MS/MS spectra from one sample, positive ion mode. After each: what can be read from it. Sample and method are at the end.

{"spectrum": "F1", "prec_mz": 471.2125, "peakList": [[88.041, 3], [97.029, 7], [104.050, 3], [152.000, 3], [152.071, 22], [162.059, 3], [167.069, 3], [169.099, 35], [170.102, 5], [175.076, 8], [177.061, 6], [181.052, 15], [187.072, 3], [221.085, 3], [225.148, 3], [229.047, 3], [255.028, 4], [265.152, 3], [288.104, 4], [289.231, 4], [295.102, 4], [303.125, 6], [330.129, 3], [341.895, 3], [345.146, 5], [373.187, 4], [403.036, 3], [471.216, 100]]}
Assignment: Small ions: 152.071 C8H10NO2+, 104.050 C7H6N+. Formula: undetermined. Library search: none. Elutes at 2.0 min.

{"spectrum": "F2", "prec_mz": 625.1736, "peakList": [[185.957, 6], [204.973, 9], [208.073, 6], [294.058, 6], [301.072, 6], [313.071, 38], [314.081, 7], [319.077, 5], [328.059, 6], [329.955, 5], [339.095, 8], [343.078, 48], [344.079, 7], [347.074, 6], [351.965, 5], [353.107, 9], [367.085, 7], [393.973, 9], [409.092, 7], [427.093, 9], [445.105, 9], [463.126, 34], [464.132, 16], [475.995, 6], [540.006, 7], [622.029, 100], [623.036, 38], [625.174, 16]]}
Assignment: Composition C28H33O16+; not identified further. Elutes at 2.3 min.

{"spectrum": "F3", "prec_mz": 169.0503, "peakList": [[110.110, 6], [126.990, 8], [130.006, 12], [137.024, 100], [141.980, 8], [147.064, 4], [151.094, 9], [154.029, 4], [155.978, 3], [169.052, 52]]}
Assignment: Mass differences fit CH4O to 137.024. Ranked ion formulas (unconfirmed): C8H9O4+ (45% of fragment height). The first would be C8H8O4 as [M+H]+. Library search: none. Elutes at 2.4 min.

{"spectrum": "F4", "prec_mz": 823.1891, "peakList": [[145.053, 4], [153.062, 5], [159.022, 2], [231.049, 3], [235.282, 2], [271.060, 7], [273.076, 5, "C15H13O5+"], [274.074, 2], [297.105, 2], [339.102, 2], [358.012, 2], [379.099, 2], [380.104, 5], [418.138, 3], [419.144, 3], [420.087, 3], [423.004, 3], [423.090, 100], [424.035, 2], [424.090, 14], [425.090, 2], [459.134, 2], [501.201, 2], [519.164, 2], [537.148, 2], [595.183, 2], [651.241, 2], [807.467, 3]]}
Assignment: Composition C34H40NaO22+; not identified further. This scan alone may not settle the call. Elutes at 2.5 min.

{"spectrum": "F5", "prec_mz": 551.1027, "peakList": [[121.066, 2], [127.044, 12], [145.044, 3], [147.029, 3], [169.087, 3], [177.055, 4, "C10H9O3+"], [205.122, 2], [231.055, 8], [287.069, 2], [301.138, 5], [302.984, 3], [303.049, 100, "C15H11O7+"], [303.234, 3], [304.052, 13], [305.064, 3], [306.053, 2], [306.078, 2], [345.077, 3], [365.138, 3], [367.105, 2], [401.180, 3], [519.510, 3], [526.993, 4], [527.992, 3], [537.522, 3], [538.505, 5], [549.159, 4], [551.106, 3, "precursor"]]}
Assignment: Ion C24H23O15+, likely [M+H]+ of C24H22O15; structure open. Class: Flavonoids. Elutes at 2.6 min.

{"spectrum": "F6", "prec_mz": 827.2253, "peakList": [[85.029, 3], [127.039, 2], [207.064, 7, "C11H11O4+"], [233.055, 2], [237.038, 2], [239.120, 2], [271.015, 3], [271.061, 100, "C15H11O5+"], [271.258, 3], [272.068, 12], [273.072, 7], [313.069, 5, "C17H13O6+"], [315.090, 2], [335.899, 2], [339.091, 3], [435.030, 2], [443.156, 2], [463.131, 2], [594.279, 3], [609.192, 2], [611.206, 3], [664.152, 3], [793.230, 2], [809.128, 2], [809.223, 4], [811.207, 3], [824.264, 3], [827.225, 28, "precursor"]]}
Assignment: Ion C36H43O22+, likely [M+H]+ of C36H42O22; structure open. Elutes at 2.9 min.

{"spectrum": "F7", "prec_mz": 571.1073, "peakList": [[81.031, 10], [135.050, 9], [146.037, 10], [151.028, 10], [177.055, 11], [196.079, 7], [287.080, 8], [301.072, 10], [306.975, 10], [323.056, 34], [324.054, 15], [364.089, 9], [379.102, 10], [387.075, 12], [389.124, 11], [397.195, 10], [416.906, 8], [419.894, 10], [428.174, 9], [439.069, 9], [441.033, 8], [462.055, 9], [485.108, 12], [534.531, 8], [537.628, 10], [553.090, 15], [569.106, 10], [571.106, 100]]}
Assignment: Ion formula probably C25H24NaO14+. Elutes at 3.3 min.

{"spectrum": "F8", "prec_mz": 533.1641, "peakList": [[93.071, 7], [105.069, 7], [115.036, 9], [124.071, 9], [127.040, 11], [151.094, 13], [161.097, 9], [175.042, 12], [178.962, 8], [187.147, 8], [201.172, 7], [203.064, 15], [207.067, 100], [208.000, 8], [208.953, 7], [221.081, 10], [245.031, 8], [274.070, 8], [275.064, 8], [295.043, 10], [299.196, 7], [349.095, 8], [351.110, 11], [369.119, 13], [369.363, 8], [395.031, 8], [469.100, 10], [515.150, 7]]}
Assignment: Ion formula probably C26H29O12+. Elutes at 3.4 min.

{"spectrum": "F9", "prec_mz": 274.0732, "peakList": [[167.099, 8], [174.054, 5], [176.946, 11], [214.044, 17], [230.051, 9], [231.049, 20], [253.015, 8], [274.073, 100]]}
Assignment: Composition C14H12NO5+; not identified further. This scan alone may not settle the call. Elutes at 3.5 min.

{"spectrum": "F10", "prec_mz": 785.2289, "peakList": [[91.053, 18, "C7H7+"], [135.001, 12], [147.051, 15], [161.047, 15], [175.046, 18], [176.045, 17], [207.066, 86, "C11H11O4+"], [271.062, 100, "C15H11O5+"], [272.064, 22], [319.944, 12], [324.047, 12], [327.019, 12, "C9H11O13+"], [351.117, 15, "C28H15+"], [421.432, 12], [446.263, 14], [498.234, 14], [529.140, 13, "C19H29O17+"], [554.192, 12], [554.808, 12], [560.169, 12], [574.435, 12], [614.617, 12], [614.833, 14], [620.740, 13], [631.276, 13], [768.696, 15], [782.276, 15], [785.230, 43, "precursor"]]}
Assignment: Ion formula probably C38H41O18+. Elutes at 3.7 min.
Structure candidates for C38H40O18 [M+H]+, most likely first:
  CC(=O)OCC1OC(Oc2cc(=O)cc3oc(-c4ccc(O)cc4)c(OC4OC(COC(O)C=Cc5ccc(O)cc5)C(O)C(O)C4O)cc2-3)C(O)C(O)C1O (0.14)
  other (0.86)

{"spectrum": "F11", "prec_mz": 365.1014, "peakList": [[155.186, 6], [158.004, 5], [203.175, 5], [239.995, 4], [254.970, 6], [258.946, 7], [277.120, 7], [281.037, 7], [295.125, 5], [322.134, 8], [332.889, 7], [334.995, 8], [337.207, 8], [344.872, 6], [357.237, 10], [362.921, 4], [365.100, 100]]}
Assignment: Composition C19H18NaO6+; not identified further. This ion alone may not settle the call. Elutes at 4.9 min.

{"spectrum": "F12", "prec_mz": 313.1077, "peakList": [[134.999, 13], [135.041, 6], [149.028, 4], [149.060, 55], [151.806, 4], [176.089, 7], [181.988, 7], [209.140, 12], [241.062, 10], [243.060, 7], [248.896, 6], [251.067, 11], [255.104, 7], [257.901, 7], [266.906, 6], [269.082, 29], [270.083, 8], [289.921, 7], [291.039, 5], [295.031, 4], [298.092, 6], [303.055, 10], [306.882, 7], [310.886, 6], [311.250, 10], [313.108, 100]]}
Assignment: Ion formula probably C18H17O5+. Elutes at 5.2 min.

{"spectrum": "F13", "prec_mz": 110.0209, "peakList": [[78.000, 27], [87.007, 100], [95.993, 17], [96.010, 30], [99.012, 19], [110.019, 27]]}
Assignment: Probably not a sample metabolite as such: magnesium adduct ion, MgC2H4N3O+. This scan alone may not settle the call. Elutes at 5.6 min.

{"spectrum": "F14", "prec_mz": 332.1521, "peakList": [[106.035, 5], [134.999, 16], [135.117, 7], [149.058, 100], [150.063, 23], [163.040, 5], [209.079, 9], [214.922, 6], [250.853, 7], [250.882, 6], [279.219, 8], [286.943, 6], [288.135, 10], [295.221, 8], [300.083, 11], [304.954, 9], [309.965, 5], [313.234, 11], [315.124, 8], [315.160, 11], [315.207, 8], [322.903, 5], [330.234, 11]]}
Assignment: Composition C18H22NO5+; not identified further. This scan alone may not settle the call. Some main peaks are unassigned, so the spectrum may be mixed. Elutes at 6.8 min.

{"spectrum": "F15", "prec_mz": 329.1758, "peakList": [[133.024, 4], [137.130, 6], [149.060, 11, "C9H9O2+ loss of C11H16O2"], [155.109, 4], [161.023, 7, "C9H5O3+ loss of C11H20O"], [173.024, 5], [178.026, 13], [180.023, 3], [193.050, 100, "C10H9O4+ loss of C10H16"], [194.053, 9], [194.073, 6], [195.053, 6], [212.080, 5], [230.921, 4], [239.076, 8], [249.255, 6], [258.937, 5], [264.870, 5], [284.126, 4], [286.120, 7], [292.127, 4], [304.945, 10], [309.082, 6], [327.168, 18], [327.248, 7]]}
Assignment: Ion C20H25O4+, likely [M+H]+ of C20H24O4; structure open. Elutes at 7.7 min.
Structure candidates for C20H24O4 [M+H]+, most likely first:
  COc1ccc2cc(OCC=C(C)CCC=C(C)C)c(=O)oc2c1 (0.08)
  COc1cc2oc(=O)ccc2cc1OCC=C(C)CCC=C(C)C (0.08)
  COc1cc2ccc(=O)oc2cc1OCC=C(C)CCC=C(C)C (0.07)
  other (0.77)

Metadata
Organism or sample type: Citrus sinensis
MS platform: maXis 4G
Preparation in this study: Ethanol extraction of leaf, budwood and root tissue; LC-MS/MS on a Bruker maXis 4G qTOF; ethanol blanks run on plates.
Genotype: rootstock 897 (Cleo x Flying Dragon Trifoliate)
Setting: orchard grove
Strain: Ruby Red scion
Material: Leaf
Extract: ethanol
Disease rating: 4
Health: Sick
Dataset: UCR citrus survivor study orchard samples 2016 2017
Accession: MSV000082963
